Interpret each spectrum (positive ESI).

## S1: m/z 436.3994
57.0706 (10) [C4H9+]
74.0970 (100)
89.0602 (22)
90.0638 (4)
133.0859 (10)
195.1227 (6) [C8H19O5+]
303.3260 (5)
Call: Best ion formula, uncertain: C24H54NO5+. Likely class: Organooxygen compounds. (p = 0.87). Eluted at 10.9 min.

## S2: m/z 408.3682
57.0705 (8) [C4H9+]
71.0862 (4) [C5H11+]
74.0970 (18)
85.1018 (4)
89.0602 (100)
107.0705 (6) [C4H11O3+]
133.0861 (39)
151.0967 (5) [C6H15O4+]
177.1122 (6)
195.1228 (44) [C8H19O5+]
Call: Tentatively 2-[2-[2-(2-tetradecoxyethoxy)ethoxy]ethoxy]ethanol, CCCCCCCCCCCCCCOCCOCCOCCOCCO or a related isomer (C22H46O5, [M+NH4]+). Likely class: Organooxygen compounds. (p = 0.64). Eluted at 10.9 min.
Ranked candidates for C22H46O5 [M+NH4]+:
- 0.64 2-[2-[2-(2-tetradecoxyethoxy)ethoxy]ethoxy]ethanol, CCCCCCCCCCCCCCOCCOCCOCCOCCO
- 0.36 not listed

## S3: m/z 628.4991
57.0706 (30) [C4H9+]
69.0705 (4)
71.0861 (26) [C5H11+]
73.0654 (8) [C4H9O+]
74.0970 (76)
83.0864 (3)
85.1016 (14) [C6H13+]
87.0445 (4) [C4H7O2+]
89.0602 (100) [C4H9O2+]
117.0910 (4)
133.0860 (36) [C6H13O3+]
177.1122 (8) [C8H17O4+]
Call: Best ion formula, uncertain: C32H70NO10+. Likely class: Organooxygen compounds. (p = 0.88). Eluted at 10.9 min.

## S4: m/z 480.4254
57.0704 (13) [C4H9+]
74.0970 (100)
89.0600 (7)
Call: Best ion formula, uncertain: C26H58NO6+. Likely class: Organooxygen compounds. (p = 0.87). Eluted at 10.9 min.

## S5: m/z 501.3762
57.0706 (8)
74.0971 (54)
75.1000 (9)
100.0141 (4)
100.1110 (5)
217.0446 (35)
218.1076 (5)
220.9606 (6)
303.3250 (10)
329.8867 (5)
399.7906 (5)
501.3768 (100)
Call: Ion formula C26H54NaO7+; adduct and structure open. This ion alone may not settle the call. Eluted at 11.0 min.

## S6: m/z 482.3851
57.0705 (12) [C4H9+]
71.0861 (5) [C5H11+]
74.0970 (100)
75.1004 (4)
89.0602 (70)
133.0861 (31)
177.1125 (8)
236.0277 (4)
283.1755 (10)
345.2384 (4)
Call: Best ion formula, uncertain: C28H52NO5+. (p = 0.80). Eluted at 11.0 min.

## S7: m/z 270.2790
55.0551 (1) [C4H7+]
57.0705 (10) [C4H9+]
69.0704 (3) [C5H9+]
70.9212 (1)
71.0499 (1) [C4H7O+]
71.0861 (6) [C5H11+]
74.0607 (4) [C3H8NO+]
80.8866 (1)
81.0706 (1) [C6H9+]
83.0861 (2) [C6H11+]
85.1015 (2) [C6H13+]
86.0607 (1) [C4H8NO+]
88.0761 (15) [C4H10NO+]
97.1013 (2) [C7H13+]
100.0763 (1) [C5H10NO+]
102.0917 (9) [C5H12NO+]
116.1072 (3) [C6H14NO+]
130.1227 (1) [C7H16NO+]
144.1382 (1) [C8H18NO+]
158.1543 (2) [C9H20NO+]
218.1923 (3)
270.2791 (100) [precursor]
Call: Tentatively Heptadecanamide, CCCCCCCCCCCCCCCCC(N)=O or a related isomer (C17H35NO, [M+H]+). Likely class: Fatty Acyls. (p = 0.58). Eluted at 11.0 min.
Ranked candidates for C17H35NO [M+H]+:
- 0.58 Heptadecanamide, CCCCCCCCCCCCCCCCC(N)=O
- 0.42 not listed

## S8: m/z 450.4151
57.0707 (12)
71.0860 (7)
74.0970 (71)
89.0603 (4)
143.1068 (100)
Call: Fragments with one fitting formula: 143.1068 C8H15O2+, 74.0970 C4H12N+, 71.0860 C5H11+. Eluted at 11.0 min.

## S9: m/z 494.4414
57.0705 (10) [C4H9+]
74.0970 (100)
283.2631 (25)
303.3341 (4)
Call: Best ion formula, uncertain: C27H60NO6+. This spectrum alone may not be enough to confirm it. (p = 0.60). Eluted at 11.0 min.

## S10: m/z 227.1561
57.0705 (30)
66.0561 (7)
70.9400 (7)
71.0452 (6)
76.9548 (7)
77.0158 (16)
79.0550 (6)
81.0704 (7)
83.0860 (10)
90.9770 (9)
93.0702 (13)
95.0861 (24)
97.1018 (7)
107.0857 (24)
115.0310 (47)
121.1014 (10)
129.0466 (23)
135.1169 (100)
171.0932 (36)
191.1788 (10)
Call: Neutral losses: C4H8 to 171.0932. Fragments with one fitting formula: 135.1169 C10H15+, 121.1014 C9H13+, 107.0857 C8H11+, 97.1018 C7H13+, 95.0861 C7H11+, 93.0702 C7H9+, 83.0860 C6H11+, 81.0704 C6H9+. Eluted at 11.1 min.

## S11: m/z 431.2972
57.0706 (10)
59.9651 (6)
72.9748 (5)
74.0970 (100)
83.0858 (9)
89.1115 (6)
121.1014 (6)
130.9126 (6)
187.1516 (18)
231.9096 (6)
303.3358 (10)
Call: Fragments with one fitting formula: 121.1014 C9H13+, 83.0858 C6H11+, 74.0970 C4H12N+. Eluted at 11.1 min.

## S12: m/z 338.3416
55.0550 (38) [C4H7+]
57.0705 (77) [C4H9+]
67.0549 (21) [C5H7+]
69.0705 (93) [C5H9+]
71.0862 (59) [C5H11+]
81.0705 (50) [C6H9+]
83.0860 (100) [C6H11+]
85.1016 (25) [C6H13+]
86.0605 (18) [C4H8NO+]
93.0703 (20) [C7H9+]
95.0859 (56) [C7H11+]
97.0648 (23) [C6H9O+]
97.1015 (73) [C7H13+]
100.0760 (28) [C5H10NO+]
107.0858 (22) [C8H11+]
109.1016 (23) [C8H13+]
111.0804 (26) [C7H11O+]
111.1169 (32) [C8H15+]
114.0914 (30) [C6H12NO+]
121.1014 (24) [C9H13+]
123.1171 (19) [C9H15+]
128.1072 (18) [C7H14NO+]
135.1172 (31) [C10H15+]
149.1323 (19) [C11H17+]
217.9304 (24)
303.3063 (22) [C22H39+ (H2O + NH3 lost)]
321.3157 (27) [C22H41O+ (NH3 lost)]
338.3419 (41) [precursor]
Call: C22H44NO+; most likely C22H43NO as [M+H]+. No structure assigned. Likely class: Fatty Acyls. (p = 0.92). Eluted at 11.1 min.

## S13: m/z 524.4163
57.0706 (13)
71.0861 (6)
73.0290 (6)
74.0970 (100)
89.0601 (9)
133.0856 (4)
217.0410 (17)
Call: Candidate ion formulas, none certain: C27H58NO8+ (48% of fragment height). If C27H58NO8+: fragments: 73.0290 C3H5O2+, 71.0861 C5H11+, 57.0706 C4H9+. Eluted at 11.1 min.

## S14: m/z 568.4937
55.0550 (4)
57.0706 (11) [C4H9+]
67.0548 (3)
69.0705 (5) [C5H9+]
71.0860 (4) [C5H11+]
74.0970 (60) [C4H12N+]
81.0707 (6) [C6H9+]
83.0861 (9) [C6H11+]
90.0555 (100) [C3H8NO2+]
95.0859 (4)
97.1019 (5) [C7H13+]
121.1016 (4)
135.1170 (4)
219.2103 (3)
237.2217 (7) [C16H29O+]
326.2683 (13)
344.2793 (3)
Call: Tentatively CC(C)CCCCCCCCCCCC(=O)OC(CCCCCCCCCCCC(C)C)CC(=O)NCC(=O)O or a related isomer (C34H65NO5, [M+H]+). Likely class: Carboxylic acids and derivatives. (p = 0.51). Eluted at 11.1 min.

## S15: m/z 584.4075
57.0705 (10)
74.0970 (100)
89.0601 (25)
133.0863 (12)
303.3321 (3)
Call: Fragments with one fitting formula: 133.0863 C6H13O3+, 89.0601 C4H9O2+, 74.0970 C4H12N+, 57.0705 C4H9+. Eluted at 11.1 min.

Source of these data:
Source given for the study: environmental samples
Mass spectrometer: Q Exactive HF
Preparation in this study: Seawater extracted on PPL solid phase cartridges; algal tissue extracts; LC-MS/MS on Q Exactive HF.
Extract: PPL solid phase extraction
Setting: kelp forest site 1
Water position: Benthos
Material: seawater dissolved organic matter
Project: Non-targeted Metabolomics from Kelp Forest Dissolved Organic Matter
